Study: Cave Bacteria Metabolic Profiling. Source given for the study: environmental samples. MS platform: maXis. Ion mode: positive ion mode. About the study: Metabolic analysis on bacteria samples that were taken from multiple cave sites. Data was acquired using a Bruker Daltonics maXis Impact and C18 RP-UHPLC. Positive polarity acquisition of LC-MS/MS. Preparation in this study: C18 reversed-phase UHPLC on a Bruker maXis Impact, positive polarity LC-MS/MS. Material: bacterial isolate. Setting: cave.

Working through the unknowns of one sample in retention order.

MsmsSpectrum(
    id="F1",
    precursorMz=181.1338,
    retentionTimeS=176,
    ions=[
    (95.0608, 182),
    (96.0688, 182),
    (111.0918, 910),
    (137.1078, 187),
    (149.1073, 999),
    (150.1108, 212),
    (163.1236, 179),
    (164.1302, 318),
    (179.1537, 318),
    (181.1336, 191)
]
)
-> Ion C10H17N2O+, likely [M+H]+ of C10H16N2O; structure open. Estimated probability 0.83.
Peak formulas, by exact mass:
- 181.1336 C10H17N2O+ precursor
- 163.1236 C10H15N2+ (H2O lost)
- 149.1073 C9H13N2+ (CH4O lost)
- 137.1078 C8H13N2+ (C2H4O lost)
- 111.0918 C6H11N2+ (C4H6O lost)
- 95.0608 C5H7N2+ (C5H10O lost)

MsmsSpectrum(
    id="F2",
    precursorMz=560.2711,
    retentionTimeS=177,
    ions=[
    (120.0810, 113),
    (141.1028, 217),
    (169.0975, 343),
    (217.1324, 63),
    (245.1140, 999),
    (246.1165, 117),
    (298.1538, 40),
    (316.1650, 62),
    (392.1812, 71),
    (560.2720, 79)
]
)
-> Likely CC(N)C(=O)N1CCCC1C(=O)NC(Cc1ccccc1)C(=O)N1CCCC1C(=O)NC(CCC(=O)O)C(=O)O or a close isomer (C27H37N5O8, [M+H]+). Likely class: Polypeptides. Estimated probability 0.78.
Candidates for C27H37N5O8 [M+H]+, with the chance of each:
- 0.78 CC(N)C(=O)N1CCCC1C(=O)NC(Cc1ccccc1)C(=O)N1CCCC1C(=O)NC(CCC(=O)O)C(=O)O
- 0.22 none of these
Peak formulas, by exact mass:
- 560.2720 C27H38N5O8+ precursor
- 245.1140 C10H17N2O5+
- 169.0975 C8H13N2O2+
- 141.1028 C7H13N2O+
- 120.0810 C8H10N+

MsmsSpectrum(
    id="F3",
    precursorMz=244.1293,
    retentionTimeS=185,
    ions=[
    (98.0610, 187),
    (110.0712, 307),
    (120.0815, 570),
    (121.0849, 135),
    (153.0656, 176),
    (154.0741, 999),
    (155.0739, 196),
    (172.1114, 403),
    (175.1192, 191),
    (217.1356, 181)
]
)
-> Neutral losses: C3H9NO2 to 153.0656. Candidate ion formulas, none certain: C10H18N3O4+ (score 0.19, explains 75%). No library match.

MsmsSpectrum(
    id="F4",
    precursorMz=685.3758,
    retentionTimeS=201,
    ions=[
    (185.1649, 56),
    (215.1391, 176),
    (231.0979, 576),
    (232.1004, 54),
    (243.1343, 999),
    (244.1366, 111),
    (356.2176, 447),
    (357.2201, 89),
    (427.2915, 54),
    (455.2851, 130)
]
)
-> Ion C31H53N6O11+, likely [M+H]+ of C31H52N6O11; structure open. Likely class: Carboxylic acids and derivatives. Estimated probability 0.82.
Peak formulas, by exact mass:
- 215.1391 C10H19N2O3+
- 185.1649 C10H21N2O+

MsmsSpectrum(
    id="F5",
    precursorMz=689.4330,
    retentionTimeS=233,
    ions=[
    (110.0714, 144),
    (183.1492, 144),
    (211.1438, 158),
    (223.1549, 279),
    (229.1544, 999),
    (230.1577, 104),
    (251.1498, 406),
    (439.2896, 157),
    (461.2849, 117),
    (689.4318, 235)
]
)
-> Tentatively CC(C)CC(NC(=O)C1CCCN1C(=O)C(CC(C)C)NC(=O)C1CCCN1C(=O)C(CC(C)C)NC(=O)C(N)Cc1cnc[nH]1)C(=O)O or a related isomer (C34H56N8O7, [M+H]+). Estimated probability 0.51.
Candidates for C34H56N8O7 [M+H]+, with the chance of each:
- 0.31 CC(C)CC(NC(=O)C1CCCN1C(=O)C(CC(C)C)NC(=O)C1CCCN1C(=O)C(CC(C)C)NC(=O)C(N)Cc1cnc[nH]1)C(=O)O
- 0.04 CC(C)CC(N)C(=O)NC(Cc1cnc[nH]1)C(=O)NC(CC(C)C)C(=O)N1CCCC1C(=O)NC(CC(C)C)C(=O)N1CCCC1C(=O)O
- 0.65 none of these
Peak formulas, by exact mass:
- 689.4318 C34H57N8O7+ precursor
- 183.1492 C10H19N2O+
- 110.0714 C5H8N3+

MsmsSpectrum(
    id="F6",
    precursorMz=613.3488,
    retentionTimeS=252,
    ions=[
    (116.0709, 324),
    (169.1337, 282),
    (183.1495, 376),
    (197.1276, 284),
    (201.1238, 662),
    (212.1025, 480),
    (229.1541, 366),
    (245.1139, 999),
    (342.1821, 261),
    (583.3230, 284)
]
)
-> Low-mass fragments fit 116.0709 C5H10NO2+. Formula: undetermined. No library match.

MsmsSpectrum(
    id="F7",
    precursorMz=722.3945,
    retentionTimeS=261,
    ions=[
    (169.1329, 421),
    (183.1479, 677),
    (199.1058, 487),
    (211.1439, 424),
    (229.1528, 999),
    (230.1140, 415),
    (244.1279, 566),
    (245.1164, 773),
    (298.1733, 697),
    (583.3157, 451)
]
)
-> Formula: undetermined. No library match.

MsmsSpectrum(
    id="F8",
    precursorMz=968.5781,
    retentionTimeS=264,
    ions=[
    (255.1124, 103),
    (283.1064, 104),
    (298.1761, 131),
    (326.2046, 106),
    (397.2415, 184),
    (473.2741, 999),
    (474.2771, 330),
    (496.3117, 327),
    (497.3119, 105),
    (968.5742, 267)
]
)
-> Ion C49H78N9O11+, likely [M+H]+ of C49H77N9O11; structure open. Likely class: Polypeptides. Estimated probability 0.89.
Candidates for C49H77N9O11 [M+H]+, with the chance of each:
- 0.38 CC(C)CC(NC(=O)C(Cc1ccccc1)NC(=O)C1CCCN1C(=O)C1CCCN1C(=O)C(NC(=O)C(NC(=O)C(NC(=O)C1CCCN1C(=O)C(N)C(C)O)C(C)C)C(C)C)C(C)C)C(=O)O
- 0.62 none of these

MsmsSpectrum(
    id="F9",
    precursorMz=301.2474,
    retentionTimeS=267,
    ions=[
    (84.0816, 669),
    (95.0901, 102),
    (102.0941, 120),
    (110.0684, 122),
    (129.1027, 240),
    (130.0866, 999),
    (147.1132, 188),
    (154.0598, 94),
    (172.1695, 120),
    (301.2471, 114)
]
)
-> Likely Lys-C10:0, CCCCCCCCCC(=O)NC(CCCCN)C(=O)O or a close isomer (C16H32N2O3, [M+H]+). Likely class: Carboxylic acids and derivatives. Estimated probability 0.75.
Candidates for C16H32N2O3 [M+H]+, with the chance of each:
- 0.43 Lys-C10:0, CCCCCCCCCC(=O)NC(CCCCN)C(=O)O
- 0.06 C10:0 N-Acyl Lysine, CCCCCCCCCC(=O)NCCCCC(N)C(=O)O
- 0.51 none of these
Peak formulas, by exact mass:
- 301.2471 C16H33N2O3+ precursor
- 172.1695 C10H22NO+
- 147.1132 C6H15N2O2+
- 130.0866 C6H12NO2+
- 129.1027 C6H13N2O+
- 84.0816 C5H10N+

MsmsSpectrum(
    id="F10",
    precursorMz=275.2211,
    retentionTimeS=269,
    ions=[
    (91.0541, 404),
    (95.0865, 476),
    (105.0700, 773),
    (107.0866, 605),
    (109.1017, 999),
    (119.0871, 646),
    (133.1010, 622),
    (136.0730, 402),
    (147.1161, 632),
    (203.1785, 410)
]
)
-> Candidate ion formulas, none certain: C16H27N4+ (score 0.08, explains 100%). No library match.

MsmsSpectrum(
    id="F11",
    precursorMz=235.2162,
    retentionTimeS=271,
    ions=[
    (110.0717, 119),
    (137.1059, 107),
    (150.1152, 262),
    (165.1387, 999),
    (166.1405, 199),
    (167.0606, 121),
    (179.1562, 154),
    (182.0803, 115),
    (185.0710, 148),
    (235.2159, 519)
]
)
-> Candidate ion formulas, none certain: C15H27N2+ (score 0.35, explains 55%). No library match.

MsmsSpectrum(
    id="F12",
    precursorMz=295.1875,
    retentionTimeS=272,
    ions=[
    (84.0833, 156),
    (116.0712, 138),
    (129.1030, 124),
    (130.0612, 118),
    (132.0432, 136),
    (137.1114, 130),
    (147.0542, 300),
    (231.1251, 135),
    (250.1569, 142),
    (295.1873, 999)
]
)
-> Low-mass fragments fit 116.0712 C5H10NO2+. Formula: undetermined. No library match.

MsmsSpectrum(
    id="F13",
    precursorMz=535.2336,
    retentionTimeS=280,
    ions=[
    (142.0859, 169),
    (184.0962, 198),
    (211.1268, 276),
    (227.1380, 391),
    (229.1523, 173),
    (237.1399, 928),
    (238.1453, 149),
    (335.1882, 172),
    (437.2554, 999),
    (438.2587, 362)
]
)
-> Neutral losses: H3PO4 to 437.2554, C12H20O10 to 211.1268. Formula: undetermined. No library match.

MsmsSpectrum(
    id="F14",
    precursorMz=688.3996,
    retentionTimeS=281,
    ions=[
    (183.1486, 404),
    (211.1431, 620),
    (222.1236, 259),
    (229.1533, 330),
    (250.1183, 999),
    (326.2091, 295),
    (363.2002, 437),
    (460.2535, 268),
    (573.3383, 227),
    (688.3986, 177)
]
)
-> Formula: undetermined. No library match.

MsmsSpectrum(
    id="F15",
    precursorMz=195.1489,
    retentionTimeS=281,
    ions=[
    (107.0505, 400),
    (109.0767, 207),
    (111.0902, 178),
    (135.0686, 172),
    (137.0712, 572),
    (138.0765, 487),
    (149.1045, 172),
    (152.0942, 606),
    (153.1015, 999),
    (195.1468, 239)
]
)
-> Best ion formula, uncertain: C11H19N2O+. Estimated probability 0.60.
Peak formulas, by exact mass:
- 153.1015 C8H13N2O+ (C3H6 lost)
- 137.0712 C7H9N2O+ (C4H10 lost)
- 111.0902 C6H11N2+ (C5H8O lost)
- 109.0767 C6H9N2+ (C5H10O lost)
- 107.0505 C7H7O+ (C4H12N2 lost)
